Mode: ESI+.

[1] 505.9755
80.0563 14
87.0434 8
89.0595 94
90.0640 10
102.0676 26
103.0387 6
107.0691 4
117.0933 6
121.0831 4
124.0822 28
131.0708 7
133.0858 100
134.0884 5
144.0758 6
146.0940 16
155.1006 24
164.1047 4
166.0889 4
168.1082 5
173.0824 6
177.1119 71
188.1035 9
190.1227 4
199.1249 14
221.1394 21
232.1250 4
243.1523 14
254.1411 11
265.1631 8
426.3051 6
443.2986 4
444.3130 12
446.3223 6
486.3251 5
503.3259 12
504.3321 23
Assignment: Fragments with one fitting formula: 144.0758 C5H10N3O2+, 131.0708 C6H11O3+, 103.0387 C4H7O3+, 89.0595 C4H9O2+, 87.0434 C4H7O2+. tR 3.8 min.

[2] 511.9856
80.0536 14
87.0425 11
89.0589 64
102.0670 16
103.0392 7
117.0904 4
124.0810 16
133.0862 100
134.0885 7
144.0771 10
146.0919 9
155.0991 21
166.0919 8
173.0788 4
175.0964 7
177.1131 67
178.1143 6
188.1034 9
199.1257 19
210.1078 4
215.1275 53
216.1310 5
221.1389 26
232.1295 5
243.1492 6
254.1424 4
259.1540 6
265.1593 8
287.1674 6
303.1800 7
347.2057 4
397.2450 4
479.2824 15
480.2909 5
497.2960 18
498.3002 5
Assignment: Fragments with one fitting formula: 146.0919 C5H12N3O2+, 103.0392 C4H7O3+, 89.0589 C4H9O2+. tR 3.8 min.

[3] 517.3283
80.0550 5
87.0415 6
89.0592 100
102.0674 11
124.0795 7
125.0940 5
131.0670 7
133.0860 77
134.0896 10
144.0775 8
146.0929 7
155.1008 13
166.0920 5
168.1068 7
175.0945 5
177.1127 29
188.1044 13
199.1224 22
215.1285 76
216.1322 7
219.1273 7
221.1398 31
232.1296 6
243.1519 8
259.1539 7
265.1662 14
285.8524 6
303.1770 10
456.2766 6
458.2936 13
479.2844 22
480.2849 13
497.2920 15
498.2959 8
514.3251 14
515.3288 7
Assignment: Tentative composition C27H50O7P+. This scan alone may not settle the call. Estimated probability 0.78. tR 3.8 min.
Fragment ions: 215.1285 C11H19O4+

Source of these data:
Source: Homo sapiens
Acquired on: maXis
Study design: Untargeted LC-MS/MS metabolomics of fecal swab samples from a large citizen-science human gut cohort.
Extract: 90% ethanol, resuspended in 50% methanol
Material: feces
Study: AmericanGut3K dataset
Tags: Fecal
Accession: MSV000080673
